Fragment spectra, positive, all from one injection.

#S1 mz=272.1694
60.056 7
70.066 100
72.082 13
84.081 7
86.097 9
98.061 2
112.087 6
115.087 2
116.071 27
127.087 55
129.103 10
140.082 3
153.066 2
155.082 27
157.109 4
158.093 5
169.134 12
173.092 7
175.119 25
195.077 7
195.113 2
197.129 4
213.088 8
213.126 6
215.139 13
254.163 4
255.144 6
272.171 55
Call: Likely formula C11H21N5O3 ([M+H]+, ion C11H22N5O3+). Confidence 0.72. RT 43 s.

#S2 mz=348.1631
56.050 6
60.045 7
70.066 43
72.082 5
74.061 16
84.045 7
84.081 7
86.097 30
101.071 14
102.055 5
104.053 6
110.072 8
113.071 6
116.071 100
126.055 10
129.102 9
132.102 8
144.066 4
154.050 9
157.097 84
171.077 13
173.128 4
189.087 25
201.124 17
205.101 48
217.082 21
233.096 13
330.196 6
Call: Low-mass fragments fit 171.077 C7H11N2O3+, 157.097 C7H13N2O2+, 126.055 C6H8NO2+, 116.071 C5H10NO2+, 101.071 C4H9N2O+, 86.097 C5H12N+, 74.061 C3H8NO+, 70.066 C4H8N+. RT 67 s.

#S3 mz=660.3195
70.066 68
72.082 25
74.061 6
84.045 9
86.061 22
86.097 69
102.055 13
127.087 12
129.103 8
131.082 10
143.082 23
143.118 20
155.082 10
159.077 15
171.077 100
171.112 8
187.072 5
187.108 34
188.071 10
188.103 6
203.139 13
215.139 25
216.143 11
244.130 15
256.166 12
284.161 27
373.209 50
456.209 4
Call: Likely formula C27H45N7O12 ([M+H]+, ion C27H46N7O12+). This scan alone may not settle the call. Confidence 0.89. RT 87 s.

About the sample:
Organism: Bacteroides vulgatus
Acquired on: Q Exactive
Preparation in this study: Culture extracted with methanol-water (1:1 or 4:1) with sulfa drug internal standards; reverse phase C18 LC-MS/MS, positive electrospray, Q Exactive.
Extract: methanol-water 1:1
Treatment: chemical mixture added
Time: 6 h
Method: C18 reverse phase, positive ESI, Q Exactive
Strain: ATCC 8482
Dataset: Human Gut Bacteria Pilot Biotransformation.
Keywords: biotransformation, hamburger
